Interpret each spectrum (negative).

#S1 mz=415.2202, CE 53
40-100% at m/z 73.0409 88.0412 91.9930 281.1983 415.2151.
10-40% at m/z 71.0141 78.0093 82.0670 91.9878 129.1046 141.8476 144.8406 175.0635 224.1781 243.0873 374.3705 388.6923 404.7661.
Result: By mass alone: 73.0409 C2H5N2O-, 71.0141 C3H3O2-. Elutes at 8.6 min.

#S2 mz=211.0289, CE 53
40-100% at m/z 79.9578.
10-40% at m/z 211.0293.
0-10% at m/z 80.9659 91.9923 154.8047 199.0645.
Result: Reads as inorganic or metal-containing ion. Elutes at 8.6 min.

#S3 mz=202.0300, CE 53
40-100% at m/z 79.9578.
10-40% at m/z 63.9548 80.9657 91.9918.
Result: Tentative composition C6H8N3O3S-. Elutes at 8.7 min.
Peak formulas, by exact mass: m/z 80.9657 HO3S-

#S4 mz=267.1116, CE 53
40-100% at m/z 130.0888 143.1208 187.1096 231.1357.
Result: Tentative composition C10H20ClN2O4-. Elutes at 9.0 min.
Chance of each structure for C10H20N2O4 [M+Cl]-: Threonylleucine, CC(C)CC(NC(=O)C(N)C(C)O)C(=O)O: 0.26; Thr-Ile, CCC(C)C(NC(=O)C(N)C(C)O)C(=O)O: 0.08; none of these: 0.66
Peak formulas, by exact mass: m/z 231.1357 C10H19N2O4- loss of HCl; m/z 187.1096 C8H15N2O3- loss of C2H5ClO

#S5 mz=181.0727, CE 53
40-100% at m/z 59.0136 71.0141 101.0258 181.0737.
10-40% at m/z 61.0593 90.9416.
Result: By mass alone: 59.0136 C2H3O2-. Elutes at 9.2 min.

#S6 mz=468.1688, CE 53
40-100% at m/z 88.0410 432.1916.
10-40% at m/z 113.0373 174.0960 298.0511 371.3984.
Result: Losses from the precursor: HCl to 432.1916. By mass alone: 88.0410 C3H6NO2-. Elutes at 9.5 min.

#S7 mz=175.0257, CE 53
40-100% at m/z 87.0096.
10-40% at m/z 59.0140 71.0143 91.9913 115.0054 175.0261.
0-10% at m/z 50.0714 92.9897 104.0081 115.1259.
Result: Possibly a dimer of the ion at 87.0096. Losses from the precursor: C2H4O2 to 115.0054. By mass alone: 71.0143 C3H3O2-, 59.0140 C2H3O2-. Elutes at 9.7 min.

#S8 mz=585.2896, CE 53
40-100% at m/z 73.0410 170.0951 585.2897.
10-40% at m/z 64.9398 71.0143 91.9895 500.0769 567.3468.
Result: By mass alone: 73.0410 C2H5N2O-, 71.0143 C3H3O2-. Elutes at 9.8 min.

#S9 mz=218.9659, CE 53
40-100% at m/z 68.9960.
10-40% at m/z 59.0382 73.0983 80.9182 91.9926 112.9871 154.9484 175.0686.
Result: Tentative composition C3H2ClF6O2-. A better scan would help confirm this. Some main peaks are unassigned, so the spectrum may be mixed. Elutes at 10.5 min.

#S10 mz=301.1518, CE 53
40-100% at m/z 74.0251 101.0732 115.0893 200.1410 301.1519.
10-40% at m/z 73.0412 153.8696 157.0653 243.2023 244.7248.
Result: By mass alone: 74.0251 C2H4NO2-, 73.0412 C2H5N2O-. Commonly read as 74.0251 (glycinate), though other structures fit. Elutes at 10.6 min.

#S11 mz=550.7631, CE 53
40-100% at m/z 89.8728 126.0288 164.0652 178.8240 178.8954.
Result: Reads as inorganic or metal-containing ion. Elutes at 10.8 min.

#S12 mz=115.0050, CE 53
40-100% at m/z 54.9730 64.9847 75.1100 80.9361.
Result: Reads as inorganic or metal-containing ion. Elutes at 11.5 min.

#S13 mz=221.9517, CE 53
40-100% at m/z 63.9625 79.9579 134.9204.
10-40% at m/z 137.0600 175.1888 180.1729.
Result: Reads as inorganic or metal-containing ion. Elutes at 11.9 min.

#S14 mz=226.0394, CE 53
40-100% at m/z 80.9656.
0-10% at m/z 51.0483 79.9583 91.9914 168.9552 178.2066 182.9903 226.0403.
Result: Tentative formulas, best first: C6H12NO6S-, score 0.15. Elutes at 12.0 min.

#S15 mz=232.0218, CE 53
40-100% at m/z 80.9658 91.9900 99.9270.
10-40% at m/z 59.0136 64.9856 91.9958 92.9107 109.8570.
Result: Reads as inorganic or metal-containing ion. The spectrum may be mixed. Elutes at 12.1 min.

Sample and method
Species: Mus musculus
Mass spectrometer: Thermo Q Exactive Orbitrap
Time: 4 h after injection
Dose: 3 µg per mouse
Treatment: intracerebroventricular leptin
Material: duodenum intestinal content
Sample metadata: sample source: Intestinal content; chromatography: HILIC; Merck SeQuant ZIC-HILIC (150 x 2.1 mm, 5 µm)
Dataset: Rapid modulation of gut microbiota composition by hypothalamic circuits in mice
